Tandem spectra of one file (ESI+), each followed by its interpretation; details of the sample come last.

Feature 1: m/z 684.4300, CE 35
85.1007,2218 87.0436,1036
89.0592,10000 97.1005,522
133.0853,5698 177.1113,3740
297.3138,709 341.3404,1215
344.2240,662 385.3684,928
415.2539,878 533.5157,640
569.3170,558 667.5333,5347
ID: No formula scored well. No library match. The spectrum may be mixed. Eluted at 112 s.

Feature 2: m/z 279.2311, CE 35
57.0695,1492 [C4H9+] 67.0538,5724 [C5H7+]
69.0695,1575 [C5H9+] 79.0538,2657 [C6H7+]
81.0694,7677 [C6H9+] 83.0852,569 [C6H11+]
87.0437,612 [C4H7O2+] 91.0538,1086 [C7H7+]
93.0693,4626 [C7H9+] 95.0486,660 [C6H7O+]
95.0850,6667 [C7H11+] 97.1006,534 [C7H13+]
105.0693,726 [C8H9+] 107.0849,3070 [C8H11+]
109.1006,2767 [C8H13+] 119.0850,938 [C9H11+]
121.1006,2263 [C9H13+] 123.1165,731 [C9H15+]
131.0848,1346 [C10H11+] 133.1007,573 [C10H13+]
135.0799,625 [C9H11O+] 135.1162,1472 [C10H15+]
145.1007,885 [C11H13+] 149.0227,4608
149.0953,1604 [C10H13O+] 159.1159,641
163.1109,748 [C11H15O+] 167.1060,539 [C10H15O2+]
173.0508,547 173.1315,592
181.1212,698 [C11H17O2+ loss of C7H14] 201.0457,1780
205.0640,467 219.0561,10000
261.2204,1052 [C18H29O+ loss of H2O] 279.2308,1965 [precursor]
ID: Ion formula C18H31O2+; adduct and structure open. Eluted at 116 s.

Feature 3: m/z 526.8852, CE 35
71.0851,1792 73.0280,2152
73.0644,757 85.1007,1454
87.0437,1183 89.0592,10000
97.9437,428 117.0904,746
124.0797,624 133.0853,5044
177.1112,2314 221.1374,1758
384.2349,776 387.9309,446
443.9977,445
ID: No formula scored well. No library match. The spectrum may be mixed. Eluted at 117 s.

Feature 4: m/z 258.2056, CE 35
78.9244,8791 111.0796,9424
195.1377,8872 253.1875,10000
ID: Ion formula C14H28NO3+; adduct and structure open. This scan alone may not settle the call. Eluted at 113 s.

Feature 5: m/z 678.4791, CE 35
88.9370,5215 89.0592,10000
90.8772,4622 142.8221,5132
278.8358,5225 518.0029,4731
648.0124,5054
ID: Tentative composition C35H68NO11+. This scan alone may not settle the call. Much of the strong signal is not assigned to this ion. Eluted at 116 s.

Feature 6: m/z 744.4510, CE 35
83.0850,527 [C6H11+] 85.1007,1066 [C6H13+]
87.0436,1285 [C4H7O2+] 89.0592,8774 [C4H9O2+]
97.1007,825 [C7H13+] 105.0693,1558 [C8H9+]
117.0904,1508 [C6H13O2+] 121.0641,777 [C8H9O+]
131.0694,486 [C6H11O3+] 133.0853,10000 [C6H13O3+]
175.0961,796 [C8H15O4+] 177.1114,4949 [C8H17O4+]
221.1375,546 [C10H21O5+] 265.1646,628
269.1532,515 [C18H21O2+] 269.2827,797 [C18H37O+]
283.1742,435 [C12H27O7+] 309.1894,714 [C14H29O7+]
313.3092,3008 [C20H41O2+] 327.1992,546 [C14H31O8+]
357.3359,1671 [C22H45O3+] 459.2787,961 [C20H43O11+]
503.3056,1209 576.1668,545
635.3064,451 637.0116,501
683.5267,677 694.5308,470
727.4296,637 727.5547,6587
ID: Likely formula C38H62O13 ([M+NH4]+, ion C38H66NO13+). This scan alone may not settle the call. The spectrum may be mixed. Eluted at 112 s.
Possible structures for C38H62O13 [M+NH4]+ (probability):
- CC(c1ccccc1)c1ccc(OCCOCCOCCOCCOCCOCCOCCOCCOCCOCCOCCOCCO)cc1 (in silico), p=10%
- OCCOCCOCCOCCOCCOCCOCCOCCOCCOCCOCCOCCOc1ccc(CCc2ccccc2)cc1 (in silico), p=4%
- none of these, p=86%

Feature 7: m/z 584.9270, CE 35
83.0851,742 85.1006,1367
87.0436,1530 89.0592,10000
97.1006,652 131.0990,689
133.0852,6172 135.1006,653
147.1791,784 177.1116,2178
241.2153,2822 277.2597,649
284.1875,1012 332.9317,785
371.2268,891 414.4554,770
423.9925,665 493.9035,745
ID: Likely multiply charged ion. Another ion of the same compound would help confirm this. The spectrum may be mixed. Eluted at 112 s.

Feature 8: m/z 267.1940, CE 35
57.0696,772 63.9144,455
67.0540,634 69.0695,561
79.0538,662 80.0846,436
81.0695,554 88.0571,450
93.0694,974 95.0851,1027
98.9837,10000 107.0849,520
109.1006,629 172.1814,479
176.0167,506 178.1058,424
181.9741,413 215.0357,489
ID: Ion formula C16H27O3+; adduct and structure open. This scan alone may not settle the call. Much of the strong signal is not assigned to this ion. Eluted at 112 s.

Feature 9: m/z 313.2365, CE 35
67.0538,4060 [C5H7+] 69.0696,3521 [C5H9+]
75.0424,3420 81.0694,10000 [C6H9+]
83.8806,3254 86.0595,8706
93.0695,4634 [C7H9+] 105.8886,3406
109.1006,4834 [C8H13+] 119.9672,3723
133.1008,4827 [C10H13+] 141.1271,4246 [C9H17O+]
159.1687,3801 165.0569,4048
183.1737,3696 [C12H23O+] 192.0613,4150
277.2153,9849 [C18H29O2+ loss of 2 H2O] 295.2255,9883 [C18H31O3+ loss of H2O]
ID: Likely formula C18H32O4 ([M+H]+, ion C18H33O4+). Eluted at 117 s.

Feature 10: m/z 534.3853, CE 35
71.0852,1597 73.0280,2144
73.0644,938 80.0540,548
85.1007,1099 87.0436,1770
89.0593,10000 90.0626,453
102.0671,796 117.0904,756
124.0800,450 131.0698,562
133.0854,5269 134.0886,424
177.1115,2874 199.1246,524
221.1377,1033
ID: No formula scored well. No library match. The spectrum may be mixed. Eluted at 115 s.

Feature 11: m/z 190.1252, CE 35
57.0695,3406 [C4H9+] 59.9898,723 [CH2NS+]
78.0004,3770 [CH4NOS+] 79.9012,225
86.0959,630 [C5H12N+] 134.0627,3777 [C5H12NOS+ loss of C4H8]
169.1261,244 190.1252,10000 [precursor]
ID: Likely formula C9H19NOS ([M+H]+, ion C9H20NOS+). Eluted at 113 s.

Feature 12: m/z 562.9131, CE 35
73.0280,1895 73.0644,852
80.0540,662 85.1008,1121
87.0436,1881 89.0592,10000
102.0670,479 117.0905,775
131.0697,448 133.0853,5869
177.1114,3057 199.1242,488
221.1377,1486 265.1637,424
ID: No formula scored well. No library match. The spectrum may be mixed. Eluted at 116 s.

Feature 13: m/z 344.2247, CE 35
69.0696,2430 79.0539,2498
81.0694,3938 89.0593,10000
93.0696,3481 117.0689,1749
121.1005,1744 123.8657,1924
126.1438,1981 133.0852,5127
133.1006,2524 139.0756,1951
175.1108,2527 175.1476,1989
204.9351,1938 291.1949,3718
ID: No formula scored well. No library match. Eluted at 113 s.

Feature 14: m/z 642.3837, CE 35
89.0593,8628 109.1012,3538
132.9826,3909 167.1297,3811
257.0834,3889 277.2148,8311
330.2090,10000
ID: Tentative composition C30H58NO13+. What was isolated is the M+2 isotope of that ion. Eluted at 114 s.

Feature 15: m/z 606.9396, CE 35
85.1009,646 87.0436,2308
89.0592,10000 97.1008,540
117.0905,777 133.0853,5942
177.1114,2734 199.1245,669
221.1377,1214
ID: No formula scored well. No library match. The spectrum may be mixed. Eluted at 117 s.

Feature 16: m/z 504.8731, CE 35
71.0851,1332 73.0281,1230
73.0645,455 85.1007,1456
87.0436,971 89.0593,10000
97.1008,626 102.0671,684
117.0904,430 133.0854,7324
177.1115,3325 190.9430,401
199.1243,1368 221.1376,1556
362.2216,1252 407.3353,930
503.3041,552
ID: No formula scored well. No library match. The spectrum may be mixed. Eluted at 115 s.

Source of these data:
Species: Homo sapiens
Acquired on: Obitrap ID-X Tribrid
Run details: decomposition stage: Fresh; time: 2-10 days (fresh, pre-placement); clinical group: deceased body donor; method: HILIC, positive ESI, metabolomics; material: tibial bone
Data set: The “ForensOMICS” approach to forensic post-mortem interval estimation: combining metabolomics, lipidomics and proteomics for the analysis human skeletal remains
